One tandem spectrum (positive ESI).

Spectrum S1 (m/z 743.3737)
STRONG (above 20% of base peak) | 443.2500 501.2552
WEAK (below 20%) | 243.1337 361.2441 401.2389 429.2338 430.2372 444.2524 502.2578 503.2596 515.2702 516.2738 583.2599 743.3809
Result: Tentative formulas, best first: C46H51N2O7+ (97% of fragment height). Retention time: 2.7 min.

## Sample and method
Organism: Streptomyces sp. S29 and Aspergillus niger
Instrument: Bruker maXis II
Preparation in this study: Sec-butanol extracts of ISP2 cultures, desferrioxamine-rich fractions, LC-MS on a Bruker maXis II.
Medium: ISP2
Treatment: co-culture with Aspergillus niger
Project: Lupine rhizosphere culture collection - Streptomyces sp. S29 coculture dataset
